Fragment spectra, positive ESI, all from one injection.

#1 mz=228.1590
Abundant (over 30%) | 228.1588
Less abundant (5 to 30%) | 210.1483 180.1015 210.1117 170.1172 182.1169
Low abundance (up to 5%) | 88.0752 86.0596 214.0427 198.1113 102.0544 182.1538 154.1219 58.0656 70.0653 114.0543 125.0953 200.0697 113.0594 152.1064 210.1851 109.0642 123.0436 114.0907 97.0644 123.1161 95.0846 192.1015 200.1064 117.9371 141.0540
C12H22NO3+; most likely C12H21NO3 as [M+H]+. No structure assigned. (p = 0.84). Observed at 3.9 min.
Peaks: m/z 58.0656 C3H8N+ | m/z 70.0653 C4H8N+ | m/z 86.0596 C4H8NO+ | m/z 88.0752 C4H10NO+ | m/z 95.0846 C7H11+ | m/z 97.0644 C6H9O+ | m/z 102.0544 C4H8NO2+ | m/z 109.0642 C7H9O+ | m/z 113.0594 C6H9O2+ | m/z 114.0543 C5H8NO2+ | m/z 114.0907 C6H12NO+ | m/z 123.0436 C7H7O2+ | m/z 123.1161 C9H15+ | m/z 125.0953 C8H13O+ | m/z 152.1064 C9H14NO+ | m/z 154.1219 C9H16NO+ | m/z 170.1172 C9H16NO2+ | m/z 180.1015 C10H14NO2+ | m/z 182.1169 C10H16NO2+ | m/z 182.1538 C11H20NO+ | m/z 198.1113 C10H16NO3+ | m/z 210.1483 C12H20NO2+ | m/z 228.1588 C12H22NO3+ (precursor)

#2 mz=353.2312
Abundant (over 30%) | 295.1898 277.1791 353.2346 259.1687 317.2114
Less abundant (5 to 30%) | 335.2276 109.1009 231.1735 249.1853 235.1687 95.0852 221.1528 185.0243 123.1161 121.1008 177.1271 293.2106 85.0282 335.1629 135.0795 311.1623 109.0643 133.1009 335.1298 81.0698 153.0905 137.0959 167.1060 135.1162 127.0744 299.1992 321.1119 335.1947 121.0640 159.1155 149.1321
Precursor loses C2H4O2 to 293.2106. Formula candidates: C20H33O5+, score 0.50. Assuming C20H33O5+: assigned ions: 299.1992 C20H27O2+, 295.1898 C17H27O4+, 293.2106 C18H29O3+, 277.1791 C17H25O3+, 259.1687 C17H23O2+, 235.1687 C15H23O2+, 231.1735 C16H23O+, 221.1528 C14H21O2+, 177.1271 C12H17O+, 167.1060 C10H15O2+, 159.1155 C12H15+, 153.0905 C9H13O2+, 149.1321 C11H17+, 137.0959 C9H13O+, 135.1162 C10H15+, 135.0795 C9H11O+, 133.1009 C10H13+, 127.0744 C7H11O2+, 123.1161 C9H15+, 121.1008 C9H13+, 121.0640 C8H9O+, 109.1009 C8H13+, 109.0643 C7H9O+, 95.0852 C7H11+, 85.0282 C4H5O2+, 81.0698 C6H9+. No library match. Observed at 8.8 min.

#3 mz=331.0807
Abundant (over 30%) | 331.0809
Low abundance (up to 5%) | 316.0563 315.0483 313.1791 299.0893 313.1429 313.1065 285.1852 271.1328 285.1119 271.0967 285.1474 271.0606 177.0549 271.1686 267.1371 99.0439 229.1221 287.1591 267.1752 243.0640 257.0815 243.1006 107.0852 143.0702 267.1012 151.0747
Ion formula probably C17H15O7+. Observed at 6.3 min.

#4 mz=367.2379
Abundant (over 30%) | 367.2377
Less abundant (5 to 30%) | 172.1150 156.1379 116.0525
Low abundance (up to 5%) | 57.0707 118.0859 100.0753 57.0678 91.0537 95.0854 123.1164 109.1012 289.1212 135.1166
Low-mass fragments fit 156.1379 C9H18NO+, 118.0859 C5H12NO2+, 100.0753 C5H10NO+, 91.0537 C7H7+. No confident formula. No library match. Observed at 10.4 min.

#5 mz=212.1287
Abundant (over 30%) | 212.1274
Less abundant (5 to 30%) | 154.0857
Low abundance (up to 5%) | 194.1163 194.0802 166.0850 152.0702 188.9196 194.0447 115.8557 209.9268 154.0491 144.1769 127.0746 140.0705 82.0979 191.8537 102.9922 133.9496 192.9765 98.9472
Low-mass fragments fit 154.0857 C8H12NO2+, 154.0491 C7H8NO3+, 152.0702 C8H10NO2+, 140.0705 C7H10NO2+, 127.0746 C7H11O2+. No confident formula. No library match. Observed at 0.9 min.

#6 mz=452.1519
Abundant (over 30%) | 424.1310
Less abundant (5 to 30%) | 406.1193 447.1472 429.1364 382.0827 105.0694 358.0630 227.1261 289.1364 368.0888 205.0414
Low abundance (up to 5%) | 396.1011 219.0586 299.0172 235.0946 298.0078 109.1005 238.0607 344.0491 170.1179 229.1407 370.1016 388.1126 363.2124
Low-mass fragments fit 105.0694 C8H9+. No confident formula. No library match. Observed at 9.6 min.

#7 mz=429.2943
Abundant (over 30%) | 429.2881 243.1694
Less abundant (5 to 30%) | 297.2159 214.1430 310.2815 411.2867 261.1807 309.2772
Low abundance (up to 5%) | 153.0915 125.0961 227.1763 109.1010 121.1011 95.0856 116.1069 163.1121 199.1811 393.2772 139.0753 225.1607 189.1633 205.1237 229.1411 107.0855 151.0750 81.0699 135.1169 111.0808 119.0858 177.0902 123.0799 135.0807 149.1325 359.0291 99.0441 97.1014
Formula candidates: C22H41N2O6+, score 0.84. The first would be C22H40N2O6 as [M+H]+. Assuming C22H41N2O6+: peaks explained: 309.2772 C20H37O2+, 297.2159 C16H29N2O3+, 261.1807 C12H25N2O4+, 243.1694 C12H23N2O3+, 214.1430 C11H20NO3+, 189.1633 C14H21+, 177.0902 C11H13O2+, 163.1121 C11H15O+, 153.0915 C9H13O2+, 151.0750 C9H11O2+, 149.1325 C11H17+, 139.0753 C8H11O2+, 135.1169 C10H15+, 135.0807 C9H11O+, 125.0961 C8H13O+, 123.0799 C8H11O+, 121.1011 C9H13+, 119.0858 C9H11+, 116.1069 C6H14NO+, 111.0808 C7H11O+, 109.1010 C8H13+, 107.0855 C8H11+, 95.0856 C7H11+, 81.0699 C6H9+. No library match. Observed at 9.5 min.

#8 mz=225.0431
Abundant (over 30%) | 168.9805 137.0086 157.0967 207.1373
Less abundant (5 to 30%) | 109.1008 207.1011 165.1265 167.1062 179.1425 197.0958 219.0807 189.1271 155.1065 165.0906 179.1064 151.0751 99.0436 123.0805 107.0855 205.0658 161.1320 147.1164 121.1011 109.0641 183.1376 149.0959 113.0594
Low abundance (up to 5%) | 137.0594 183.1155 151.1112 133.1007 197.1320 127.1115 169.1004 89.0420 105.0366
Precursor loses C4H8 to 168.9805. Low-mass fragments fit 113.0594 C6H9O2+, 109.0641 C7H9O+, 99.0436 C5H7O2+. No confident formula. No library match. Observed at 6.0 min.

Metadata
Source given for the study: environmental samples
Mass spectrometer: LTQ Orbitrap Elite
Study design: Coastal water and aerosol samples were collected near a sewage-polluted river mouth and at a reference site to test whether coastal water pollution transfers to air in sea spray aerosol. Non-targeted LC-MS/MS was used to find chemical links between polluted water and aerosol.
Material: sea spray aerosol on filter
Data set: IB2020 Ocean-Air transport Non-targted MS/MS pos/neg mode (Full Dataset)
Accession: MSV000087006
